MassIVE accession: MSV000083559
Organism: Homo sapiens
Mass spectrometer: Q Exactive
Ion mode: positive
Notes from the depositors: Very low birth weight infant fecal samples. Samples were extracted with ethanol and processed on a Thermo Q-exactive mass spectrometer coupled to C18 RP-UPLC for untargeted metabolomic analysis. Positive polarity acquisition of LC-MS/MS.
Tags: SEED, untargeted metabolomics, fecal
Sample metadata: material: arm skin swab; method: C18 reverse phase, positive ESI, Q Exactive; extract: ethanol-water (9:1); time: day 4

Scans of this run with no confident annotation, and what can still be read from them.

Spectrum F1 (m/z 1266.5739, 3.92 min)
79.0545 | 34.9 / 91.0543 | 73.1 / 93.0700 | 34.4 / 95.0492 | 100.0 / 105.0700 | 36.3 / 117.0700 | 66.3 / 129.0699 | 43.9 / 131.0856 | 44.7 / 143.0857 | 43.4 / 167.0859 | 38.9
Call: Low-mass fragments fit 143.0857 C11H11+, 131.0856 C10H11+, 129.0699 C10H9+, 117.0700 C9H9+, 105.0700 C8H9+, 93.0700 C7H9+, 91.0543 C7H7+, 79.0545 C6H7+. Often a marker: 91.0543 (benzyl or tropylium); isomers are possible.

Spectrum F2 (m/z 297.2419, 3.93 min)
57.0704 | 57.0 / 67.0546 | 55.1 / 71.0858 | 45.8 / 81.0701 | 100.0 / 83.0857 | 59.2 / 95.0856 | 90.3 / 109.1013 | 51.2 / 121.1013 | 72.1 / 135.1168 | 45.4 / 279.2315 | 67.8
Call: Tentatively the lipid FA 18:1;O2 (C18H34O4, [M+H-H2O]+). Confidence 0.54.
Assigned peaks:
  279.2315 C18H31O2+
  135.1168 C10H15+
  109.1013 C8H13+
  95.0856 C7H11+
  83.0857 C6H11+
  81.0701 C6H9+
  71.0858 C5H11+
  67.0546 C5H7+
  57.0704 C4H9+

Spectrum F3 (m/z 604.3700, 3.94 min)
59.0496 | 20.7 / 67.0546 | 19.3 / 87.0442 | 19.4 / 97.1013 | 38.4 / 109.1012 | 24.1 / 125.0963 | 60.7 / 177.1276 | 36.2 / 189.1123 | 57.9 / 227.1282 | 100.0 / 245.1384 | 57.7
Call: Tentative composition C30H54NO11+.
Assigned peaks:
  245.1384 C12H21O5+
  227.1282 C12H19O4+
  189.1123 C9H17O4+
  177.1276 C12H17O+
  109.1012 C8H13+
  97.1013 C7H13+
  87.0442 C4H7O2+
  67.0546 C5H7+
  59.0496 C3H7O+

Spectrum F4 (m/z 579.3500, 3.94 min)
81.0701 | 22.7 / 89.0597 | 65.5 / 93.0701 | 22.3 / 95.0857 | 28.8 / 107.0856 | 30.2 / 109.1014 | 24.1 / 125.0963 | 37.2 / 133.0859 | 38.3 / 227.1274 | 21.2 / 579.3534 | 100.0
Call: Tentative formulas, best first: C32H51O9+, score 0.15. Low-mass fragments fit 109.1014 C8H13+, 107.0856 C8H11+, 95.0857 C7H11+, 93.0701 C7H9+, 89.0597 C4H9O2+, 81.0701 C6H9+. Often a marker: 89.0597 (polyethylene glycol unit); isomers are possible.

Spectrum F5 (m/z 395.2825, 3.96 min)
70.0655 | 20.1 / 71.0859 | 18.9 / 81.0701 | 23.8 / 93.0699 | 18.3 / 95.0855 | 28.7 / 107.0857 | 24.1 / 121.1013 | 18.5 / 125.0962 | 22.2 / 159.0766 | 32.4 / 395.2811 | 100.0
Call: Low-mass fragments fit 107.0857 C8H11+, 95.0855 C7H11+, 93.0699 C7H9+, 81.0701 C6H9+, 71.0859 C5H11+, 70.0655 C4H8N+. Often a marker: 70.0655 (proline immonium); isomers are possible.

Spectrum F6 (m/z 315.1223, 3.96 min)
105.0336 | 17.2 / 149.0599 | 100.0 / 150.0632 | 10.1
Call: [M+H]+ of C18H18O5, probably Diethylene glycol dibenzoate, O=C(OCCOCCOC(=O)c1ccccc1)c1ccccc1. Confidence 0.84.
Structure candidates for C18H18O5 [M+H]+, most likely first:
  84% Diethylene glycol dibenzoate, O=C(OCCOCCOC(=O)c1ccccc1)c1ccccc1
  16% something else
Assigned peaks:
  149.0599 C9H9O2+ (piece *CCOC(=O)c1ccccc1)
  105.0336 C7H5O+ benzoyl

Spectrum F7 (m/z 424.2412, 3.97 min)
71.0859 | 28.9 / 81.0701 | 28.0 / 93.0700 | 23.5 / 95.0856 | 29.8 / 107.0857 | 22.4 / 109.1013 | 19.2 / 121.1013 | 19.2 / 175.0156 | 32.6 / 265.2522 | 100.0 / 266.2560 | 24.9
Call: Low-mass fragments fit 109.1013 C8H13+, 107.0857 C8H11+, 95.0856 C7H11+, 93.0700 C7H9+, 81.0701 C6H9+, 71.0859 C5H11+.

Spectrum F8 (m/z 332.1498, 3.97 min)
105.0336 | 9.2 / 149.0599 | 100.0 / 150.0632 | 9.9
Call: Tentatively Diethylene glycol dibenzoate, O=C(OCCOCCOC(=O)c1ccccc1)c1ccccc1 (C18H18O5, [M+NH4]+). Class: Benzene and substituted derivatives. Confidence 0.69.
Structure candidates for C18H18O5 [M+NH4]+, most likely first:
  69% Diethylene glycol dibenzoate, O=C(OCCOCCOC(=O)c1ccccc1)c1ccccc1
  31% something else
Assigned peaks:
  149.0599 C9H9O2+
  105.0336 C7H5O+
